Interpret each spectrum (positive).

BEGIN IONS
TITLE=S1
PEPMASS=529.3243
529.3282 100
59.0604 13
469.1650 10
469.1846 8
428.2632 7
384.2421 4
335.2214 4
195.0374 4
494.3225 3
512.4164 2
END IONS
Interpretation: Tentative composition C30H45N2O6+. Another ion of the same compound would help confirm this. Observed at 1.3 min.

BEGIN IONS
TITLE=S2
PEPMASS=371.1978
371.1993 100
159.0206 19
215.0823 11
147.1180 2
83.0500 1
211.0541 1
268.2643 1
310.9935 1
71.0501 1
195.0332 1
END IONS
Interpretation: Likely metal adduct ion. Confidence 0.51. Observed at 1.3 min.

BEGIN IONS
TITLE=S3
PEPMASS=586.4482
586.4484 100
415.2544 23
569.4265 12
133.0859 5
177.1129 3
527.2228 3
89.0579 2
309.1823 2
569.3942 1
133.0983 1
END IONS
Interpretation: [M+NH4]+ of C29H60O10; a weak lead is CCCCCCCCCCCOCCOCCOCCOCCOCCOCCOCCOCCOCCO or something close to it. Confidence 0.50. Observed at 1.3 min.
Fragment ions: 133.0859: C6H13O3+; 177.1129: C8H17O4+; 415.2544: C18H39O10+; 569.4265: C29H61O10+; 586.4484: C29H64NO10+ (precursor)
Possible structures for C29H60O10 [M+NH4]+ (probability): 0.24 CCCCCCCCCCCOCCOCCOCCOCCOCCOCCOCCOCCOCCO; 0.05 CCCCCCCCCC(C)OCCOCCOCCOCCOCCOCCOCCOCCOCCO (in silico); 0.71 none of these

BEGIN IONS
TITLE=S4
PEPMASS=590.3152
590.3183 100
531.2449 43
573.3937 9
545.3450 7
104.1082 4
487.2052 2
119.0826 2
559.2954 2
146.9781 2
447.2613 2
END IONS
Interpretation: Tentative composition C30H50NNaO7P+. Observed at 1.3 min.

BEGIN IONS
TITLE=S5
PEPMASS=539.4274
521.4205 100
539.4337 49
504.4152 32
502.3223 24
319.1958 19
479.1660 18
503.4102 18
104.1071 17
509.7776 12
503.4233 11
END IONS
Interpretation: Tentative composition C32H59O6+. A better scan would help confirm this. Confidence 0.77. Observed at 1.5 min.
Fragment ions: 503.4102: C32H55O4+; 504.4152: C32H56O4+•; 521.4205: C32H57O5+; 539.4337: C32H59O6+ (precursor)

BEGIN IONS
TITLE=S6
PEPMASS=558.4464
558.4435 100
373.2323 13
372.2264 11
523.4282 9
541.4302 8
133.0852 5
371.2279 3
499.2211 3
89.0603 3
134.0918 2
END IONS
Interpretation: Composition C28H62NO9+; not identified further. What was isolated is the M+2 isotope of that ion. Observed at 1.6 min.

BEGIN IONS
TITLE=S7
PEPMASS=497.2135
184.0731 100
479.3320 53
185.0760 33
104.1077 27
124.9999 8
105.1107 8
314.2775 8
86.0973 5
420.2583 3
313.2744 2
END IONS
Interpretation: By mass alone: 104.1077 C5H14NO+, 86.0973 C5H12N+. Possible markers: 104.1077 (choline). Observed at 1.7 min.

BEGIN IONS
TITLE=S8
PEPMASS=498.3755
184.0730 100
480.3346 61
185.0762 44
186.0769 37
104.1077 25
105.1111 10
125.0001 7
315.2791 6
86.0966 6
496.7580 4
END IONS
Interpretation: By mass alone: 104.1077 C5H14NO+, 86.0966 C5H12N+. Possible markers: 104.1077 (choline). Observed at 1.7 min.

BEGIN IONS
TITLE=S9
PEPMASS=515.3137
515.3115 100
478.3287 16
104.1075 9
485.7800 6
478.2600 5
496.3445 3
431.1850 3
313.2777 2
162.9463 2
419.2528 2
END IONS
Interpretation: By mass alone: 104.1075 C5H14NO+. Possible markers: 104.1075 (choline). Observed at 1.7 min.

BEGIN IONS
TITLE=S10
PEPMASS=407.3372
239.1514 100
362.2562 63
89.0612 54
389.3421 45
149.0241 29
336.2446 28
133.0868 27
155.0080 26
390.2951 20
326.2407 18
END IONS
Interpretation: By mass alone: 133.0868 C6H13O3+. Possible markers: 133.0868 (polyethylene glycol unit). Observed at 1.8 min.

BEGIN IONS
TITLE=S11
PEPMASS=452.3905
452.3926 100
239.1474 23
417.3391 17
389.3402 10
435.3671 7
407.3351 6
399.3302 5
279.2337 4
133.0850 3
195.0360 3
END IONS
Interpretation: Losses from the precursor: NH3 to 435.3671, C2H7N to 407.3351. Observed at 1.8 min.

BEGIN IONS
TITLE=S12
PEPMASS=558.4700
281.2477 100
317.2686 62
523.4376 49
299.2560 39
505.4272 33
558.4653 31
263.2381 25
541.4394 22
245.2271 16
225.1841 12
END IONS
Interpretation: Tentative composition C32H64NO6+. Confidence 0.89. Observed at 1.9 min.
Fragment ions: 225.1841: C14H25O2+; 245.2271: C18H29+; 263.2381: C18H31O+; 281.2477: C18H33O2+; 317.2686: C18H37O4+; 505.4272: C32H57O4+; 523.4376: C32H59O5+

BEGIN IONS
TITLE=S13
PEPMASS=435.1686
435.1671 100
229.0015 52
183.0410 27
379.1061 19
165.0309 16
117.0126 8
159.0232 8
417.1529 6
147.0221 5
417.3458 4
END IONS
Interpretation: Ion C19H33O7P2+, likely [M+H]+ of C19H32O7P2; structure open. Confidence 0.80. Observed at 2.0 min.
Fragment ions: 165.0309: C5H10O4P+; 229.0015: C5H11O6P2+; 379.1061: C15H25O7P2+; 435.1671: C19H33O7P2+ (precursor)
Possible structures for C19H32O7P2 [M+H]+ (probability): 0.18 CC(C)(C)c1ccc(OP2OCC(CO)(COP(O)O)CO2)c(C(C)(C)C)c1 (in silico); 0.82 none of these

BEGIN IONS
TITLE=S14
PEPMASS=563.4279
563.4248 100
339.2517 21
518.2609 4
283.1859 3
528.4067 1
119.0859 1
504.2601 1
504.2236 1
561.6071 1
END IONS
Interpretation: Tentative composition C32H60NaO6+. Another ion of the same compound would help confirm this. Confidence 0.87. Observed at 2.0 min.
Fragment ions: 119.0859: C9H11+; 563.4248: C32H60NaO6+ (precursor)

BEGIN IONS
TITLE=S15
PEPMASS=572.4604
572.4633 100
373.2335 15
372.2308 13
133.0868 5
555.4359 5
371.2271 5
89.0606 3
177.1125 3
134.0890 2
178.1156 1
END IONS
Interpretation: Losses from the precursor: NH3 to 555.4359. By mass alone: 133.0868 C6H13O3+, 89.0606 C4H9O2+. Possible markers: 133.0868 (polyethylene glycol unit), 89.0606 (polyethylene glycol unit). Observed at 2.0 min.

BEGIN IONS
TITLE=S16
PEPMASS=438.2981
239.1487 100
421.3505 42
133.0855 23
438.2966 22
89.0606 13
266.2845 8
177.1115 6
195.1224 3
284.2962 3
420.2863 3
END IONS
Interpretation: Tentative composition C21H45NO6P+. Observed at 2.1 min.

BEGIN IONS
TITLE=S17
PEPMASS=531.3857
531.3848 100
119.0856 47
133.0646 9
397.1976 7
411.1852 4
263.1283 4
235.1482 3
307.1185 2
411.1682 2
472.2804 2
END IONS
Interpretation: Ion C27H56NaO8+, likely [M+Na]+ of C27H56O8; structure open. Likely class: Organooxygen compounds. Another ion of the same compound would help confirm this. Confidence 0.85. Observed at 2.1 min.
Fragment ions: 119.0856: C9H11+; 133.0646: C9H9O+; 531.3848: C27H56NaO8+ (precursor)

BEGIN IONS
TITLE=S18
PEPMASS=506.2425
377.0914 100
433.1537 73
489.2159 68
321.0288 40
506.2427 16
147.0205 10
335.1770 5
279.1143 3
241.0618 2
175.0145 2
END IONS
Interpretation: Ion C23H42NO7P2+, likely [M+NH4]+ of C23H38O7P2; structure open. Confidence 0.81. Observed at 2.2 min.
Fragment ions: 147.0205: C5H8O3P+; 321.0288: C11H15O7P2+; 377.0914: C15H23O7P2+; 433.1537: C19H31O7P2+; 489.2159: C23H39O7P2+; 506.2427: C23H42NO7P2+ (precursor)
Possible structures for C23H38O7P2 [M+NH4]+ (probability): 0.18 CC(C)(C)c1cc(C(C)(C)C)c(OP2OCC3(CO2)COP(=O)(O)OC3)c(C(C)(C)C)c1 (in silico); 0.82 none of these

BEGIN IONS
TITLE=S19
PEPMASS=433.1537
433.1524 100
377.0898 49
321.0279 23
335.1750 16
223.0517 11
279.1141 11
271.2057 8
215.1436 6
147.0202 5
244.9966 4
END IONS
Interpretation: Candidate ion formulas, none certain: C20H25N4O5S+ (score 0.19, explains 85%). Observed at 2.2 min.

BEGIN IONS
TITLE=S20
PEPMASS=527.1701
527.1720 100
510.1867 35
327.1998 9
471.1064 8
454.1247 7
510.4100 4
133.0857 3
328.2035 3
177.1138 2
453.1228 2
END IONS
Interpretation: Tentative composition C23H38KO7P2+. Another ion of the same compound would help confirm this. Observed at 2.2 min.

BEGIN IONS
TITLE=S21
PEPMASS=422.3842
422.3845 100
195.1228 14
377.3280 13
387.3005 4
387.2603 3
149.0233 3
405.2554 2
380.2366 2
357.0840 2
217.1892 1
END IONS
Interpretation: [M+NH4]+ of C23H48O5; a weak lead is 2-[2-[2-(2-pentadecoxyethoxy)ethoxy]ethoxy]ethanol, CCCCCCCCCCCCCCCOCCOCCOCCOCCO or something close to it. Confidence 0.66. Observed at 2.3 min.
Fragment ions: 195.1228: C8H19O5+; 377.3280: C21H45O5+; 422.3845: C23H52NO5+ (precursor)
Possible structures for C23H48O5 [M+NH4]+ (probability): 0.66 2-[2-[2-(2-pentadecoxyethoxy)ethoxy]ethoxy]ethanol, CCCCCCCCCCCCCCCOCCOCCOCCOCCO; 0.34 none of these

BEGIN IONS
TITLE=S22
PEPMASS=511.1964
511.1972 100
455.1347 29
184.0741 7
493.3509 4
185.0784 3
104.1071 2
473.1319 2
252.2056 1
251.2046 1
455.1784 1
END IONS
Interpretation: Tentative composition C23H38NaO7P2+. Another ion of the same compound would help confirm this. Confidence 0.70. Observed at 2.3 min.
Fragment ions: 184.0741: C9H12O4+•; 455.1347: C19H30NaO7P2+; 511.1972: C23H38NaO7P2+ (precursor)

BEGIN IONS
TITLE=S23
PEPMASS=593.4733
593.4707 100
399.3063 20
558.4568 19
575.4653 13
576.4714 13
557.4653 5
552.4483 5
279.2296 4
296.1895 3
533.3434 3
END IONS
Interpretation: Losses from the precursor: H2O to 575.4653. Observed at 2.3 min.

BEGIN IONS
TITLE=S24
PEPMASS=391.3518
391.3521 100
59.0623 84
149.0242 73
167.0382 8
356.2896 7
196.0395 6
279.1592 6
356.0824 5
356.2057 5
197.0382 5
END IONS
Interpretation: Composition C21H47N2O4+; not identified further. Another ion of the same compound would help confirm this. Observed at 2.3 min.

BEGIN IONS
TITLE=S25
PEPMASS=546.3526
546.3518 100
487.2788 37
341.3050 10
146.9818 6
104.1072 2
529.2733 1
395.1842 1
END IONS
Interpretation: Probably LPC 18:0, C26H54NO7P, as [M+Na]+. Confidence 0.74. Observed at 2.3 min.
Fragment ions: 104.1072: C5H14NO+; 146.9818: C2H5NaO4P+; 341.3050: C21H41O3+; 487.2788: C23H45NaO7P+; 546.3518: C26H54NNaO7P+ (precursor)

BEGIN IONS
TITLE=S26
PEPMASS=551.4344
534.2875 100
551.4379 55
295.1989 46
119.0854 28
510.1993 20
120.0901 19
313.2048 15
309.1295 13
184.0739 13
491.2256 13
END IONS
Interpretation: By mass alone: 119.0854 C9H11+. Observed at 2.4 min.

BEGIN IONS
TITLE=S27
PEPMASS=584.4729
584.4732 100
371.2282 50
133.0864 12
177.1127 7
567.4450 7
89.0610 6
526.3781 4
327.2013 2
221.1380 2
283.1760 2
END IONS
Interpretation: [M+NH4]+ of C30H62O9; a weak lead is CCCCCCCCCCCCCCOCCOCCOCCOCCOCCOCCOCCOCCO or something close to it. Confidence 0.51. Observed at 2.4 min.
Fragment ions: 133.0864: C6H13O3+; 177.1127: C8H17O4+; 327.2013: C14H31O8+; 371.2282: C16H35O9+; 567.4450: C30H63O9+; 584.4732: C30H66NO9+ (precursor)
Possible structures for C30H62O9 [M+NH4]+ (probability): 0.39 CCCCCCCCCCCCCCOCCOCCOCCOCCOCCOCCOCCOCCO; 0.05 CCCCCCCCCCCCC(C)OCCOCCOCCOCCOCCOCCOCCOCCO (in silico); 0.56 none of these

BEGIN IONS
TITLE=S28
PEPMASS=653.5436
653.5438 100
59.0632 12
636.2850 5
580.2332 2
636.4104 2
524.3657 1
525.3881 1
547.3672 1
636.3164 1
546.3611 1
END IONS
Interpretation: Tentative composition C38H73N2O6+. Another ion of the same compound would help confirm this. Observed at 2.4 min.

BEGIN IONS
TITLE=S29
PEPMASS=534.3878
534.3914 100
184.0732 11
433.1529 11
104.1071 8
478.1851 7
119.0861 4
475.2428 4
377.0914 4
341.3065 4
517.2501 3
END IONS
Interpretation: By mass alone: 119.0861 C9H11+, 104.1071 C5H14NO+. Possible markers: 104.1071 (choline). Observed at 2.4 min.

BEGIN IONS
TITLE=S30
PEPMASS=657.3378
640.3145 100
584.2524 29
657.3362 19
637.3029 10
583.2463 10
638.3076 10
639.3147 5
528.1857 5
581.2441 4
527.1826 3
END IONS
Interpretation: Losses from the precursor: NH3 to 640.3145. Observed at 2.7 min.

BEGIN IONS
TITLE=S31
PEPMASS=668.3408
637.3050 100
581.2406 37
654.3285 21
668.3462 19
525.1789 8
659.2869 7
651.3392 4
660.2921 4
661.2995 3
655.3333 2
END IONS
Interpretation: Candidate ion formulas, none certain: C37H50NO10+ (score 0.17, explains 74%). Observed at 2.7 min.

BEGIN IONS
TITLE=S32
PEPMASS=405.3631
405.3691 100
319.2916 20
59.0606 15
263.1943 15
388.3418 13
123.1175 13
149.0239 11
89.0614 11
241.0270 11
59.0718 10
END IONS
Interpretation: By mass alone: 123.1175 C9H15+, 59.0606 C2H7N2+. Observed at 2.9 min.

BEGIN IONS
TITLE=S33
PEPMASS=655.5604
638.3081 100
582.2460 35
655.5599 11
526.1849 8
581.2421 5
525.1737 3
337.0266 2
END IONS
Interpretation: Composition C38H75N2O6+; not identified further. Another ion of the same compound would help confirm this. Much of the strong signal is not assigned to this ion. Observed at 2.9 min.

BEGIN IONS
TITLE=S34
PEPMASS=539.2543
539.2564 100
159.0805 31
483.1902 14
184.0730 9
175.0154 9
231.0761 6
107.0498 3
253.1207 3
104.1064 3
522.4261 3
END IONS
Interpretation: By mass alone: 107.0498 C7H7O+, 104.1064 C5H14NO+. Observed at 3.0 min.

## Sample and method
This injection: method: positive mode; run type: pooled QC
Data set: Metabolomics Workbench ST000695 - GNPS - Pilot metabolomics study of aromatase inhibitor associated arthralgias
